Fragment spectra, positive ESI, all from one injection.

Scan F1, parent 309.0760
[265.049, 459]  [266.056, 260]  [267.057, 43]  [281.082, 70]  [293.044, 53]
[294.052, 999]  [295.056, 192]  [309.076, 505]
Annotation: [M+H]+ of C18H12O5; a weak lead is COc1cc2c(c3oc4ccccc4c(=O)c13)C1C=COC1O2 or something close to it. Retention 251 s.
Fragment ions: m/z 309.076 precursor; m/z 294.052 C17H10O5+•; m/z 293.044 C17H9O5+; m/z 281.082 C17H13O4+; m/z 266.056 C16H10O4+•; m/z 265.049 C16H9O4+

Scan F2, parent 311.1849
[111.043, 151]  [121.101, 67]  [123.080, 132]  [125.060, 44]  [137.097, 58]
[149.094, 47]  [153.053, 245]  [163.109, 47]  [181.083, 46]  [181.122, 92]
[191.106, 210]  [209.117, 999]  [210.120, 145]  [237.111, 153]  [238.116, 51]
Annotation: Likely formula C17H26O5 ([M+H]+, ion C17H27O5+). Retention 260 s.
Fragment ions: m/z 209.117 C12H17O3+; m/z 191.106 C12H15O2+; m/z 181.122 C11H17O2+; m/z 137.097 C9H13O+; m/z 125.060 C7H9O2+; m/z 121.101 C9H13+; m/z 111.043 C6H7O2+

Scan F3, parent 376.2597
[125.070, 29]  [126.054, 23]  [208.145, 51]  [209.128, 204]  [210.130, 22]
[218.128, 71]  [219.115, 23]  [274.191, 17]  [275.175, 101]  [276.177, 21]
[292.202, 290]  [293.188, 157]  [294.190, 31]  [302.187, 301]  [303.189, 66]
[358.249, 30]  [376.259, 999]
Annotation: Likely CC(C)(C)C(=O)Nc1cc(NC(=O)C(C)(C)C)cc(NC(=O)C(C)(C)C)c1 (C21H33N3O3, [M+H]+). Class: Benzene and substituted derivatives. Retention 266 s.
Fragment ions: m/z 376.259 precursor; m/z 358.249 C21H32N3O2+; m/z 302.187 C17H24N3O2+; m/z 292.202 C16H26N3O2+; m/z 275.175 C16H23N2O2+; m/z 274.191 C16H24N3O+; m/z 218.128 C12H16N3O+; m/z 209.128 C11H17N2O2+; m/z 208.145 C11H18N3O+; m/z 126.054 C6H8NO2+; m/z 125.070 C6H9N2O+
Candidates for C21H33N3O3 [M+H]+, with the chance of each: 71% CC(C)(C)C(=O)Nc1cc(NC(=O)C(C)(C)C)cc(NC(=O)C(C)(C)C)c1; 29% not listed

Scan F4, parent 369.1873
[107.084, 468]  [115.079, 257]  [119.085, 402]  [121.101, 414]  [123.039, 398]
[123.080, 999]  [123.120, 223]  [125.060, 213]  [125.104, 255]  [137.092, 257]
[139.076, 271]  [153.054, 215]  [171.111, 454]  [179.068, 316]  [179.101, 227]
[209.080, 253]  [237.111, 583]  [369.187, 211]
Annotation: Small ions: 139.076 C8H11O2+, 121.101 C9H13+, 119.085 C9H11+. No formula scored well. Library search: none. Retention 322 s.

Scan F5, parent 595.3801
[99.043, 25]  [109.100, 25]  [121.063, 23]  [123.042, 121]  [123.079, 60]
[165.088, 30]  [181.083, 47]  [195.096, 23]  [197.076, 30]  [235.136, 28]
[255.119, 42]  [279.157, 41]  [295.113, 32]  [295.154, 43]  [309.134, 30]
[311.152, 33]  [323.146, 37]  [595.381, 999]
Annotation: Small ions: 109.100 C8H13+. No formula scored well. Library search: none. Retention 327 s.

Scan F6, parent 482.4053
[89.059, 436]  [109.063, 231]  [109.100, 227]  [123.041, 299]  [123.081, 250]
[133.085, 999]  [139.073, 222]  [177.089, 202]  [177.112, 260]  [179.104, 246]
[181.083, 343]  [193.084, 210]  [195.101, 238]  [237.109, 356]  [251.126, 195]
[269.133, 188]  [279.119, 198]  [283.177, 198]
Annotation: Tentative composition C25H56NO7+. The call may need more than this one scan. Retention 348 s.

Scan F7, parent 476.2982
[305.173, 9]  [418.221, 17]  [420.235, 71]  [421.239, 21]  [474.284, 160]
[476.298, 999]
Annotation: Tentative composition C25H43NNaO6+. This scan alone may not settle the call. Retention 353 s.

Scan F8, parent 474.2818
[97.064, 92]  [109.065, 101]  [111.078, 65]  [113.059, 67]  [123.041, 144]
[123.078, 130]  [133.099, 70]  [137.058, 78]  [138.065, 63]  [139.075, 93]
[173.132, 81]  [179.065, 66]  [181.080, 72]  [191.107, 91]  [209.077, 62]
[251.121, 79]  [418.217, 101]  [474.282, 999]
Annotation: Mass differences fit C4H8 to 418.217. Small ions: 173.132 C13H17+, 109.065 C7H9O+. No formula scored well. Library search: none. Retention 355 s.

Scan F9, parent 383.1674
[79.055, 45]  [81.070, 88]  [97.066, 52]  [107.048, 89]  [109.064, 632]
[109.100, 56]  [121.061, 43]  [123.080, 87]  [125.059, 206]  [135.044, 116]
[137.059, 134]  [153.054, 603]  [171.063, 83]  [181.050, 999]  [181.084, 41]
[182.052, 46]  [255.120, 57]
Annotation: Tentative composition C19H27O8+. The call may need more than this one scan. Retention 357 s.
Fragment ions: m/z 181.050 C9H9O4+; m/z 153.054 C8H9O3+; m/z 135.044 C8H7O2+; m/z 125.059 C7H9O2+; m/z 109.064 C7H9O+; m/z 107.048 C7H7O+; m/z 97.066 C6H9O+; m/z 81.070 C6H9+; m/z 79.055 C6H7+

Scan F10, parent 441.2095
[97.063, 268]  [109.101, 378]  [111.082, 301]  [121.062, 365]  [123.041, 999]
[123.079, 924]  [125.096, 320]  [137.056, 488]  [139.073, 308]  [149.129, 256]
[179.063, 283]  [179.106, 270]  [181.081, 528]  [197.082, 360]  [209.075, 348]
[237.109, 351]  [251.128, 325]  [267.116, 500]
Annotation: Tentative composition C22H33O9+. This scan alone may not settle the call. Much of the strong signal is not assigned to this ion. Retention 359 s.

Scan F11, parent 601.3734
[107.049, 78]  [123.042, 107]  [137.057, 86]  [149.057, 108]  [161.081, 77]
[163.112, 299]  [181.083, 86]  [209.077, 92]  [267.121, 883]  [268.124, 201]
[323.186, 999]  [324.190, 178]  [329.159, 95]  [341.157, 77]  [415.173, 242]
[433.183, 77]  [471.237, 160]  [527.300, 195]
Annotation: Likely formula C35H52O8 ([M+H]+, ion C35H53O8+). Retention 363 s.
Fragment ions: m/z 527.300 C31H43O7+; m/z 471.237 C27H35O7+; m/z 433.183 C23H29O8+; m/z 415.173 C23H27O7+; m/z 341.157 C17H25O7+; m/z 329.159 C16H25O7+; m/z 323.186 C18H27O5+; m/z 267.121 C14H19O5+; m/z 163.112 C11H15O+; m/z 161.081 C7H13O4+; m/z 107.049 C7H7O+
Candidates for C35H52O8 [M+H]+, with the chance of each: 12% CC(C)(C)c1cc(CCC(=O)OCC(CO)(CO)COC(=O)CCc2cc(C(C)(C)C)c(O)c(C(C)(C)C)c2)ccc1O (in silico); 88% not listed

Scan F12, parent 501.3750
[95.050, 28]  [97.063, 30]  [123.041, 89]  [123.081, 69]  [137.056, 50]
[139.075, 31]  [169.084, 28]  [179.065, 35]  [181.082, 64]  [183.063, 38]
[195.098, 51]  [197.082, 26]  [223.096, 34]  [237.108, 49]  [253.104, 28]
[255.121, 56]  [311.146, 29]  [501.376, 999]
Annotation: No formula scored well. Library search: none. Retention 363 s.

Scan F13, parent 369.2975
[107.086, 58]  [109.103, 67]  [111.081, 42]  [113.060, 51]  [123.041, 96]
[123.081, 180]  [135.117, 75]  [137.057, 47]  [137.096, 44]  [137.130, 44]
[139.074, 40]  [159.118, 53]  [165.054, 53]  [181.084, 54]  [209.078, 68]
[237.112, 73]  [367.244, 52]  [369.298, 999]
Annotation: Small ions: 135.117 C10H15+, 113.060 C6H9O2+, 111.081 C7H11O+, 107.086 C8H11+. No formula scored well. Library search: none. Retention 364 s.

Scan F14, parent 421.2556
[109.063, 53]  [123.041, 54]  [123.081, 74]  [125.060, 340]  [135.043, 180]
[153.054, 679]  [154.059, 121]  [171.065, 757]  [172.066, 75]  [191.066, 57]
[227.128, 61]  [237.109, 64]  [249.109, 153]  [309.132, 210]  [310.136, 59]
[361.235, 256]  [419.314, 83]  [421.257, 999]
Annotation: Tentative composition C22H38NaO6+. Retention 366 s.
Fragment ions: m/z 421.257 precursor; m/z 361.235 C20H34NaO4+; m/z 309.132 C14H22NaO6+; m/z 249.109 C12H18NaO4+; m/z 227.128 C12H19O4+; m/z 191.066 C9H12NaO3+; m/z 171.065 C8H11O4+; m/z 153.054 C8H9O3+; m/z 135.043 C8H7O2+; m/z 125.060 C7H9O2+; m/z 109.063 C5H10NaO+

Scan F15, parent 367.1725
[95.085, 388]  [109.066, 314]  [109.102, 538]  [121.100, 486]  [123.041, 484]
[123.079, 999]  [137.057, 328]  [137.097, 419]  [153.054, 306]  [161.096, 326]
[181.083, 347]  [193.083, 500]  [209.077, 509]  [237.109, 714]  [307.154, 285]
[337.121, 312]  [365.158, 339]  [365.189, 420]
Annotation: Tentative composition C17H28NaO7+. The call may need more than this one scan. Retention 367 s.
Fragment ions: m/z 307.154 C17H23O5+; m/z 161.096 C11H13O+; m/z 153.054 C8H9O3+; m/z 121.100 C9H13+; m/z 109.102 C8H13+; m/z 95.085 C7H11+

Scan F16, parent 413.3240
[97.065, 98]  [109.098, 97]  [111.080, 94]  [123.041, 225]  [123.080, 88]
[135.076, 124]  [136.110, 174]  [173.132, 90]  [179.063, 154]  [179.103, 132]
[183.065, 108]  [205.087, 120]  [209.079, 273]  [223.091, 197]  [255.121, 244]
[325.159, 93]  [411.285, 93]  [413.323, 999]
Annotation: Small ions: 173.132 C13H17+. No formula scored well. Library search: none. Retention 368 s.

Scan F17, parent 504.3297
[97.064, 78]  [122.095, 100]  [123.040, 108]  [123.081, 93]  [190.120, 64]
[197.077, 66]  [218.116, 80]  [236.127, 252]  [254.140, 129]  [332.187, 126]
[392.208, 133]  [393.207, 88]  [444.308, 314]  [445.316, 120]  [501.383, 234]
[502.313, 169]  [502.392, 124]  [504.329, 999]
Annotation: Tentative composition C27H47NNaO6+. Retention 370 s.
Fragment ions: m/z 504.329 precursor; m/z 444.308 C25H43NNaO4+; m/z 254.140 C13H20NO4+; m/z 236.127 C13H18NO3+; m/z 190.120 C10H17NNaO+; m/z 122.095 C8H12N+; m/z 97.064 C6H9O+

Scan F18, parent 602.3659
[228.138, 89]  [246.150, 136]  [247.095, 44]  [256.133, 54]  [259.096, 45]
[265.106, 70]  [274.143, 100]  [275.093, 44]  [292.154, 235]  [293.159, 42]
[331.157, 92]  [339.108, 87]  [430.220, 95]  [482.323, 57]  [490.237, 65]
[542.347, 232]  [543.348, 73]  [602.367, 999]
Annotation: Tentative composition C32H53NNaO8+. Retention 376 s.
Fragment ions: m/z 602.367 precursor; m/z 490.237 C24H37NNaO8+; m/z 430.220 C22H33NNaO6+; m/z 339.108 C16H19O8+; m/z 292.154 C16H22NO4+; m/z 274.143 C16H20NO3+; m/z 259.096 C15H15O4+; m/z 256.133 C16H18NO2+; m/z 246.150 C15H20NO2+; m/z 228.138 C15H18NO+

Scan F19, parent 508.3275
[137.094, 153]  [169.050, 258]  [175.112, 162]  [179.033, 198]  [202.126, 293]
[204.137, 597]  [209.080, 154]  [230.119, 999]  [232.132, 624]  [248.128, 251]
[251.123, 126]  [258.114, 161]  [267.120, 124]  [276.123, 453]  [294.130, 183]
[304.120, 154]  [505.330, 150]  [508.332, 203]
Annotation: Tentative composition C28H46NO7+. Retention 378 s.
Fragment ions: m/z 276.123 C15H18NO4+; m/z 248.128 C14H18NO3+; m/z 232.132 C14H18NO2+; m/z 230.119 C14H16NO2+; m/z 204.137 C13H18NO+; m/z 179.033 C9H7O4+; m/z 175.112 C12H15O+; m/z 169.050 C8H9O4+

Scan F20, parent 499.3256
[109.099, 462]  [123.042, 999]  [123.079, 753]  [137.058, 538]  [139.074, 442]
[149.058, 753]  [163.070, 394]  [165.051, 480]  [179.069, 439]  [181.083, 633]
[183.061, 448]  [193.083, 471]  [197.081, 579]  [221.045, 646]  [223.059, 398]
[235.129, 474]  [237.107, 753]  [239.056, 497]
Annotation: Tentative composition C27H47O8+. This ion alone may not settle the call. Much of the strong signal is not assigned to this ion. Retention 380 s.

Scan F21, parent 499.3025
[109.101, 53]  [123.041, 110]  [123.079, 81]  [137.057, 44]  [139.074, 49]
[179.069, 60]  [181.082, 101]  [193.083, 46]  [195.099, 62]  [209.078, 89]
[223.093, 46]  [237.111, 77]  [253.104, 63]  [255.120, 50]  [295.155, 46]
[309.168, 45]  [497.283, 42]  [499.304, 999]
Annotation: Tentative composition C28H44NaO6+. This scan alone may not settle the call. Retention 383 s.
Fragment ions: m/z 499.304 precursor; m/z 295.155 C16H23O5+; m/z 253.104 C11H18NaO5+; m/z 223.093 C10H16NaO4+; m/z 139.074 C8H11O2+; m/z 109.101 C8H13+

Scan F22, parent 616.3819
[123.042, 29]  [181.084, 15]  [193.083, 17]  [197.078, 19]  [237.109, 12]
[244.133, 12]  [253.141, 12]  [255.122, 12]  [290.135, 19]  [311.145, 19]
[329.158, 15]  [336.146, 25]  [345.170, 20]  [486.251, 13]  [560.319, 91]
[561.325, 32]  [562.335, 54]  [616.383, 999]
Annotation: Mass differences fit C4H8 to 560.319. Tentative formulas, best first: C33H55NNaO8+, score 0.13. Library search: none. Retention 384 s.

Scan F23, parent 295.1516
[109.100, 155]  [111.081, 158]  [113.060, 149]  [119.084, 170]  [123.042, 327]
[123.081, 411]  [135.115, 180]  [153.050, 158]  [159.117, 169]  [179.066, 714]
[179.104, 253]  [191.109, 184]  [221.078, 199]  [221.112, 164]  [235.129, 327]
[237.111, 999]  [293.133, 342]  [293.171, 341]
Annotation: Tentative composition C12H19N6O3+. The call may need more than this one scan. Retention 390 s.
Fragment ions: m/z 235.129 C10H15N6O+; m/z 221.078 C8H9N6O2+; m/z 179.104 C7H11N6+; m/z 179.066 C6H7N6O+; m/z 113.060 C6H9O2+; m/z 111.081 C7H11O+; m/z 109.100 C8H13+
Candidates for C12H18N6O3 [M+H]+, with the chance of each: 52% Puromycin aminonucleoside, CN(C)c1ncnc2c1ncn2C1OC(CO)C(N)C1O; 3% CN(C)c1ncnc2c1ncn2C1OC(CO)C(O)C1N; 45% not listed

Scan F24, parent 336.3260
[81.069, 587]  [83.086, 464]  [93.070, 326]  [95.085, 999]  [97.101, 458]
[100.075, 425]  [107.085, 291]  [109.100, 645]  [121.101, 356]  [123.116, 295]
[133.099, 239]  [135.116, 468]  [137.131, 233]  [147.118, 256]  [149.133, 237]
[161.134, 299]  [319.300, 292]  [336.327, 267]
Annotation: The ion is C22H42NO+. Retention 390 s.
Fragment ions: m/z 336.327 precursor; m/z 319.300 C22H39O+; m/z 149.133 C11H17+; m/z 147.118 C11H15+; m/z 137.131 C10H17+; m/z 135.116 C10H15+; m/z 123.116 C9H15+; m/z 121.101 C9H13+; m/z 109.100 C8H13+; m/z 107.085 C8H11+; m/z 100.075 C5H10NO+; m/z 97.101 C7H13+; m/z 95.085 C7H11+; m/z 93.070 C7H9+; m/z 83.086 C6H11+; m/z 81.069 C6H9+

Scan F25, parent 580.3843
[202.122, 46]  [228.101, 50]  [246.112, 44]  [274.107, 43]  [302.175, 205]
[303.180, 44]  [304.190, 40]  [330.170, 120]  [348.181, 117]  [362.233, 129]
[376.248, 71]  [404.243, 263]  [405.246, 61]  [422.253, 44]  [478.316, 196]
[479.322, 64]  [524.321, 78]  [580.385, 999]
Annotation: Mass differences fit C4H8 to 524.321. Tentative formulas, best first: C32H54NO8+, score 0.62. Under C32H54NO8+: assigned ions: 524.321 C28H46NO8+, 478.316 C27H44NO6+, 422.253 C23H36NO6+, 404.243 C23H34NO5+, 376.248 C22H34NO4+, 362.233 C21H32NO4+, 348.181 C19H26NO5+, 304.190 C18H26NO3+, 302.175 C18H24NO3+, 274.107 C15H16NO4+, 246.112 C14H16NO3+, 228.101 C14H14NO2+, 202.122 C13H16NO+. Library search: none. Retention 391 s.

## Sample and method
MS platform: impact HD
Run type: blank
Dataset: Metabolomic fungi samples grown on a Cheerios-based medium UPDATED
Keywords: Metabolomic, fungi, Microbes, Cheerios
Repository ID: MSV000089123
